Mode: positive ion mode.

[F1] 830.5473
- very strong (above 70% of base peak): 227.201 [C14H27O2+]
- medium (10-30%): 89.060 [C4H9O2+] / 228.204
- weak (below 10%): 69.034 / 73.029 / 83.050 / 87.045 [C4H7O2+] / 99.045 [C5H7O2+] / 111.045 / 133.086 [C6H13O3+] / 155.071 / 813.520 / 830.549 [precursor]
Best ion formula, uncertain: C40H80NO16+. (p = 0.65). It comes off at 2.8 min.

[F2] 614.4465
- very strong (above 70% of base peak): 227.201 [C14H27O2+]
- medium (10-30%): 89.060 [C4H9O2+] / 228.204
- weak (below 10%): 57.071 / 59.061 / 88.113 / 91.932 / 95.086 / 133.086 [C6H13O3+] / 184.074 / 597.423 [C30H61O11+] / 614.448 [precursor]
Tentatively CCCCCCCCCCCC(=O)OCCOCCOCCOCCOCCOCCOCCOCCOCCO or a related isomer (C30H60O11, [M+NH4]+). Class: Fatty Acyls. (p = 0.60). It comes off at 3.0 min.
Ranked candidates for C30H60O11 [M+NH4]+: 0.60 CCCCCCCCCCCC(=O)OCCOCCOCCOCCOCCOCCOCCOCCOCCO | 0.40 other

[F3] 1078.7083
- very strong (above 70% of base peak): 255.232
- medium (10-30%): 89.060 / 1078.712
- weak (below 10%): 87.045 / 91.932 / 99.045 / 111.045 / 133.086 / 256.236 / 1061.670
Small ions: 89.060 C4H9O2+, 87.045 C4H7O2+. No confident formula. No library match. It comes off at 3.4 min.

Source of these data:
Sample origin: Homo sapiens
MS platform: Q-Exactive
Preparation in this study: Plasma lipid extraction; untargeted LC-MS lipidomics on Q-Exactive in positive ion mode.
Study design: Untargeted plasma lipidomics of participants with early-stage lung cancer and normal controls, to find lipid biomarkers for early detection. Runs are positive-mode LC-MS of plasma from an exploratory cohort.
Material: plasma
Method: positive mode LC-MS, Q-Exactive
Clinical group: early-stage lung cancer
Dataset: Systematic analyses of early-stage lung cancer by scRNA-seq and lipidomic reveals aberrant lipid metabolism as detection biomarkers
